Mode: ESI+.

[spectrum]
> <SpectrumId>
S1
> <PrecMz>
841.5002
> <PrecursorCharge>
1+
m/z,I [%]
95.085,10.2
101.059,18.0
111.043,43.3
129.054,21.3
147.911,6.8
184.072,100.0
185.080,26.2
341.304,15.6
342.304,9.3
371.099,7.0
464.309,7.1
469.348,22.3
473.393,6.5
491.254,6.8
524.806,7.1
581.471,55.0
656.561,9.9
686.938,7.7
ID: Fragments with one fitting formula: 129.054 C6H9O3+, 111.043 C6H7O2+, 101.059 C5H9O2+, 95.085 C7H11+. Elutes at 21.4 min.

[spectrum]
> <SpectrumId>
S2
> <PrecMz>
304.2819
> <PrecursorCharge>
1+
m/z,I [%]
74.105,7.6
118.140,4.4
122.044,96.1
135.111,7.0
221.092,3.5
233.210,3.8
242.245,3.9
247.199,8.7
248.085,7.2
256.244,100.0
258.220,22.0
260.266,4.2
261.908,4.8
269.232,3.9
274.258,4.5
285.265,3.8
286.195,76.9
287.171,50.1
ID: The ion is C17H38NO3+. This scan alone may not settle the call. Some main peaks are unassigned, so the spectrum may be mixed. Elutes at 21.6 min.

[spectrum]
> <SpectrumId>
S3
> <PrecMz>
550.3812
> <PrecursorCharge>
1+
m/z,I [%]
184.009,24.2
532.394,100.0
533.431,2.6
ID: Ion formula probably C28H57NO7P+. This scan alone may not settle the call. Some main peaks are unassigned, so the spectrum may be mixed. Elutes at 21.7 min.

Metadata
Source: Homo sapiens
Acquired on: LTQ Orbitrap Velos
Preparation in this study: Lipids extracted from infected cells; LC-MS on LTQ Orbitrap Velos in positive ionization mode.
Strain: 2B4
Method: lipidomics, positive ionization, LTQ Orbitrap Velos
Treatment: mock infection
Dose: MOI 5
Time: 12 h post-infection
Material: cells
Data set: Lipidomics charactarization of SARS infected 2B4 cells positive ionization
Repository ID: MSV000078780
